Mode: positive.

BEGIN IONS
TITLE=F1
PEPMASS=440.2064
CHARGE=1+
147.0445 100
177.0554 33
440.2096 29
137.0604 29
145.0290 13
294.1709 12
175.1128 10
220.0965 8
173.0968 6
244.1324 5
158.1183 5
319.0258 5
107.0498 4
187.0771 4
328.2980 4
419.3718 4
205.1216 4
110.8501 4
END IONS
Low-mass fragments fit 158.1183 C8H16NO2+, 137.0604 C8H9O2+. It comes off at 9.1 min.

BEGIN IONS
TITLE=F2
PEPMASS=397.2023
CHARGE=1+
119.0863 100 C9H11+
135.0811 70 C9H11O+
133.0652 36 C9H9O+
107.0863 34 C8H11+
207.1020 29 C12H15O3+
101.0242 20 C4H5O3+
83.0499 13 C5H7O+
69.0344 12 C4H5O+
95.0496 10 C6H7O+
149.0969 9 C10H13O+
129.0551 9 C6H9O3+
145.1021 9 C11H13+
171.1178 8 C13H15+
111.0444 7 C6H7O2+
263.1279 7 C15H19O4+
199.1119 6 C14H15O+
105.0704 6 C8H9+
322.2886 5
END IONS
Likely formula C24H28O5 ([M+H]+, ion C24H29O5+). It comes off at 11.4 min.

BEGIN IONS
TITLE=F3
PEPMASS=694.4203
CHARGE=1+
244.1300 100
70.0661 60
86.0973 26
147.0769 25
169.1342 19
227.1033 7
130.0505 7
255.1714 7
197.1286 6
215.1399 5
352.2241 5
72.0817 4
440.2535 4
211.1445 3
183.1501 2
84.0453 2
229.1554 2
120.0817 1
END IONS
Low-mass fragments fit 169.1342 C9H17N2O+, 147.0769 C5H11N2O3+, 130.0505 C5H8NO3+, 86.0973 C5H12N+. It comes off at 6.2 min.

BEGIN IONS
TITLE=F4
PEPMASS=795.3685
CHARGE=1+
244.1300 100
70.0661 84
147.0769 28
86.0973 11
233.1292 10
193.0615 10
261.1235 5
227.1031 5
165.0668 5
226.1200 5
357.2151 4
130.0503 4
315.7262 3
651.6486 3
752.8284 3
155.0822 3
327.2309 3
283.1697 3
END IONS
Low-mass fragments fit 147.0769 C5H11N2O3+, 86.0973 C5H12N+. It comes off at 7.0 min.

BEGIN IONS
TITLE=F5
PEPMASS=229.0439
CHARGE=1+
144.0449 100 C9H6NO+ loss of C3H3NS
86.0068 38 C3H4NS+
229.0439 18 precursor
181.0977 7
95.0863 3
176.1523 3
70.0661 2
116.0711 2
129.9964 2
96.0896 2
81.0708 2
86.0972 1
110.1055 1
109.1018 1
83.0864 1
END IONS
[M+H]+ of C12H8N2OS, probably Indothiazinone, O=C(c1nccs1)c1c[nH]c2ccccc12. It comes off at 8.8 min.
Ranked candidates for C12H8N2OS [M+H]+: Indothiazinone, O=C(c1nccs1)c1c[nH]c2ccccc12: 0.80; something else: 0.20

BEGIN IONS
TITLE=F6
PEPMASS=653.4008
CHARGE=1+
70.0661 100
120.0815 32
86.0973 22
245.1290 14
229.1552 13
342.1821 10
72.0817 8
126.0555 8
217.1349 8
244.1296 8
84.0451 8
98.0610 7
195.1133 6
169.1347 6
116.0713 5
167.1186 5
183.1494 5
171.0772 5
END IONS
Low-mass fragments fit 169.1347 C9H17N2O+, 167.1186 C9H15N2O+, 126.0555 C6H8NO2+, 120.0815 C8H10N+, 116.0713 C5H10NO2+, 98.0610 C5H8NO+, 86.0973 C5H12N+, 84.0451 C4H6NO+, 72.0817 C4H10N+. It comes off at 5.9 min.

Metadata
Species: Bifidobacterium longum
Mass spectrometer: Q Exactive
Study design: Anaerobic human gut bacteria were cultured in a medium, with and without a chemical mixture, to study biotransformation by non-targeted LC-MS/MS metabolomics. Cultures were sampled over 0 to 24 h and compared with medium-only controls.
Preparation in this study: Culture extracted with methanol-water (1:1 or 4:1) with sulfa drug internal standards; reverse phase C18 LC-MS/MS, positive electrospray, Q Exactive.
This injection: strain: ATCC 15697; extract: methanol-water 1:1; time: 24 h; method: C18 reverse phase, positive ESI, Q Exactive; treatment: chemical mixture added
Data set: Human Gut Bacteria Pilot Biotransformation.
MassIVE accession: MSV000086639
